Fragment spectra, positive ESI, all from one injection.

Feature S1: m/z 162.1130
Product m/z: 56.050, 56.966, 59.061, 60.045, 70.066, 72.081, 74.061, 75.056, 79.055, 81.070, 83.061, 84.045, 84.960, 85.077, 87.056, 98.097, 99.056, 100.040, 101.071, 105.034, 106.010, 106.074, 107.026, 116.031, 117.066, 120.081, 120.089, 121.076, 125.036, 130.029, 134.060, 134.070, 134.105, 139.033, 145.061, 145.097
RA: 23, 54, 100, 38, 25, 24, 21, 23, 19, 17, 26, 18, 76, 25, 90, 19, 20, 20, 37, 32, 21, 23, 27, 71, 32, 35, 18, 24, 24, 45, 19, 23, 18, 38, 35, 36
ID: Tentative composition C7H16NO3+. Some main peaks are unassigned, so the spectrum may be mixed. Observed at 97 s.

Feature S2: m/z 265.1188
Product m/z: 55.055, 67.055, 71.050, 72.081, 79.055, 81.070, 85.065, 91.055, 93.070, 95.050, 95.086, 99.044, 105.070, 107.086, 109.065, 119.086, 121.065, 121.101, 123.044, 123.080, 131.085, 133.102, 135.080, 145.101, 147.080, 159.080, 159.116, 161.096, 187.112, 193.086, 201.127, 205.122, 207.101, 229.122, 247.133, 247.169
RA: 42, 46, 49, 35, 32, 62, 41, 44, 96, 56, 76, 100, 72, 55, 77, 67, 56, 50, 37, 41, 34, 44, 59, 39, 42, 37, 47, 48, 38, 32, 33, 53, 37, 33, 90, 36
label: C4H7+, C5H7+ (C8H10N2O4 lost), C4H7O+ (C9H10N2O3 lost), C4H10N+ (C9H7NO4 lost), C6H7+ (C7H10N2O4 lost), C6H9+ (C7H8N2O4 lost), C5H9O+ (C8H8N2O3 lost), C7H7+ benzyl/tropylium, C7H9+ (C6H8N2O4 lost), C6H7O+ (C7H10N2O3 lost), C7H11+ (C6H6N2O4 lost), C5H7O2+ (C8H10N2O2 lost), C8H9+ (C5H8N2O4 lost), C8H11+ (C5H6N2O4 lost), C7H9O+ (C6H8N2O3 lost), C9H11+ (C4H6N2O4 lost), C8H9O+ (C5H8N2O3 lost), -, C7H7O2+ (C6H10N2O2 lost), -, C10H11+ (C3H6N2O4 lost), C10H13+ (C3H4N2O4 lost), C9H11O+ (C4H6N2O3 lost), C11H13+ (C2H4N2O4 lost), C10H11O+ (C3H6N2O3 lost), C11H11O+ (C2H6N2O3 lost), C12H15+ (CH2N2O4 lost), C11H13O+ (C2H4N2O3 lost), -, C11H13O3+ (C2H4N2O lost), -, -, C12H15O3+ (CH2N2O lost), -, -, -
ID: Likely Phenylacetylglutamine, NC(=O)CCC(NC(=O)Cc1ccccc1)C(=O)O (C13H16N2O4, [M+H]+). Class: Carboxylic acids and derivatives. A better scan would help confirm this. Confidence 0.73. Observed at 98 s.
Possible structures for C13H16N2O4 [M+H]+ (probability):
  Phenylacetylglutamine, NC(=O)CCC(NC(=O)Cc1ccccc1)C(=O)O (73%)
  other (27%)

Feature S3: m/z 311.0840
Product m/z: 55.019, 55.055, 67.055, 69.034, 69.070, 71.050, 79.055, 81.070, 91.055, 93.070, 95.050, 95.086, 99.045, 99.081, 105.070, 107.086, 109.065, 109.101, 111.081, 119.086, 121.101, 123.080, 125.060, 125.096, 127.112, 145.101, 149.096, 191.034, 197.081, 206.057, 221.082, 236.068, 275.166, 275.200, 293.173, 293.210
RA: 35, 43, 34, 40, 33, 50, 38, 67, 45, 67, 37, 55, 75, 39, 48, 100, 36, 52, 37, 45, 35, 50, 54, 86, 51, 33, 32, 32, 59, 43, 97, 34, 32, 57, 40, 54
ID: Likely calcium adduct ion: CaC16H17NO3+. A better scan would help confirm this. Confidence 0.72. Observed at 98 s.

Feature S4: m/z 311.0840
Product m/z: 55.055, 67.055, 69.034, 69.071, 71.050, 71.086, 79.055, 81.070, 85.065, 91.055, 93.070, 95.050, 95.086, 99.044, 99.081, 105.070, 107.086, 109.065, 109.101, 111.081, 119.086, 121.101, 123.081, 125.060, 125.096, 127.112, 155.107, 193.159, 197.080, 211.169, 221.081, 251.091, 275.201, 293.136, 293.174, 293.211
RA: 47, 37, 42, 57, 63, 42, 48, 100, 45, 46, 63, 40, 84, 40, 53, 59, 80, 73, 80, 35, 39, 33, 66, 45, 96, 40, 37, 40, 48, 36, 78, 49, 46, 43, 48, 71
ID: Likely calcium adduct ion: CaC16H17NO3+. A better scan would help confirm this. Confidence 0.72. Observed at 99 s.

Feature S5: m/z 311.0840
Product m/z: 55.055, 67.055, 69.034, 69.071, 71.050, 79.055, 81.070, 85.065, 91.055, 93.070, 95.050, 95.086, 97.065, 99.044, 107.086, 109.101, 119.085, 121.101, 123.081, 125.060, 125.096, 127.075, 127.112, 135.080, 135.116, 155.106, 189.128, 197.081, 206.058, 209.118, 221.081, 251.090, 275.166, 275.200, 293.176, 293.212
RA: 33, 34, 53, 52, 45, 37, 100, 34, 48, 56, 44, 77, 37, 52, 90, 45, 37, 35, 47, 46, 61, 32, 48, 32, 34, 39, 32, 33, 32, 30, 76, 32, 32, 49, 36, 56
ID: Likely calcium adduct ion: CaC16H17NO3+. A better scan would help confirm this. Confidence 0.72. Observed at 97 s.

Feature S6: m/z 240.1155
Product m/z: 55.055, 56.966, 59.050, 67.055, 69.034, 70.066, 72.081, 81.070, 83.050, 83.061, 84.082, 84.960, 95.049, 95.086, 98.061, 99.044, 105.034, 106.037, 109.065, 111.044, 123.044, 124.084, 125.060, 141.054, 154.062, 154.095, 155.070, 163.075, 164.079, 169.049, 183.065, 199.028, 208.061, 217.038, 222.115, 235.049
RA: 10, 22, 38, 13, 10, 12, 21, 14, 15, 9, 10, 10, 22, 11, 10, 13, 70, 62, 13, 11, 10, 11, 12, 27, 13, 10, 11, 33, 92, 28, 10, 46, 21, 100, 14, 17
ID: Small ions: 95.086 C7H11+, 84.082 C5H10N+, 83.061 C4H7N2+, 81.070 C6H9+, 72.081 C4H10N+, 70.066 C4H8N+, 69.034 C4H5O+, 67.055 C5H7+, 59.050 C3H7O+, 55.055 C4H7+. Observed at 98 s.

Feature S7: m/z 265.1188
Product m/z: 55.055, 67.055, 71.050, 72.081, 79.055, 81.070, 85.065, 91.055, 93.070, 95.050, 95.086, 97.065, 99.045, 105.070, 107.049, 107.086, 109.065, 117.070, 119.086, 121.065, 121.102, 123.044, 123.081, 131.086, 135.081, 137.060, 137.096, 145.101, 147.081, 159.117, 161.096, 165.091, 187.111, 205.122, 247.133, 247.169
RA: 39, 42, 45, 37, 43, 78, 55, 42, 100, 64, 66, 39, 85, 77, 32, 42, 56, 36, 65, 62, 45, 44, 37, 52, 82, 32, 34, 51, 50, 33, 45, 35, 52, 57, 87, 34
label: C4H7+, C5H7+ (C8H10N2O4 lost), C4H7O+ (C9H10N2O3 lost), C4H10N+ (C9H7NO4 lost), C6H7+ (C7H10N2O4 lost), C6H9+ (C7H8N2O4 lost), C5H9O+ (C8H8N2O3 lost), C7H7+ benzyl/tropylium, C7H9+ (C6H8N2O4 lost), C6H7O+ (C7H10N2O3 lost), C7H11+ (C6H6N2O4 lost), C6H9O+ (C7H8N2O3 lost), C5H7O2+ (C8H10N2O2 lost), C8H9+ (C5H8N2O4 lost), C7H7O+ (C6H10N2O3 lost), C8H11+ (C5H6N2O4 lost), C7H9O+ (C6H8N2O3 lost), C9H9+ (C4H8N2O4 lost), C9H11+ (C4H6N2O4 lost), C8H9O+ (C5H8N2O3 lost), -, C7H7O2+ (C6H10N2O2 lost), -, C10H11+ (C3H6N2O4 lost), C9H11O+ (C4H6N2O3 lost), C8H9O2+ (C5H8N2O2 lost), C9H13O+ (C4H4N2O3 lost), C11H13+ (C2H4N2O4 lost), C10H11O+ (C3H6N2O3 lost), C12H15+ (CH2N2O4 lost), C11H13O+ (C2H4N2O3 lost), C10H13O2+ (C3H4N2O2 lost), -, -, -, -
ID: Likely Phenylacetylglutamine, NC(=O)CCC(NC(=O)Cc1ccccc1)C(=O)O (C13H16N2O4, [M+H]+). Class: Carboxylic acids and derivatives. A better scan would help confirm this. Confidence 0.75. Observed at 98 s.
Possible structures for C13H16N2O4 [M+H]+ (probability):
  Phenylacetylglutamine, NC(=O)CCC(NC(=O)Cc1ccccc1)C(=O)O (75%)
  NC(=O)CCC(NC(=O)C=CC1C=CC=C1)C(=O)O (in silico) (3%)
  other (22%)

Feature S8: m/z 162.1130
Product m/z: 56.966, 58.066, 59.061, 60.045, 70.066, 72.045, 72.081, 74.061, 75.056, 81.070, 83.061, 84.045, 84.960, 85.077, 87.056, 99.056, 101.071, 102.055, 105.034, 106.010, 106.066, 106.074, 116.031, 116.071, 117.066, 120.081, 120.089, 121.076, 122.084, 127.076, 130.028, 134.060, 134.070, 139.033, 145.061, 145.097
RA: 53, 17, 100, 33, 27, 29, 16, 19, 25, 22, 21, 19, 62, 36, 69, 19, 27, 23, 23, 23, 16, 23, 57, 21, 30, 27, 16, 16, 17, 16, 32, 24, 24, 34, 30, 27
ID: Tentative composition C7H16NO3+. Some main peaks are unassigned, so the spectrum may be mixed. Observed at 98 s.

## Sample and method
Source given for the study: chemicals
Instrument: Q Exactive Plus
Preparation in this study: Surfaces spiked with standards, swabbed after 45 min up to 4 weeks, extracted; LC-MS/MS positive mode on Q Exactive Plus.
Dose: 1 uM
Setting: Bench surface
Time: 45 min
Material: carnitine
Data set: Swabbing Project Massive Documents data
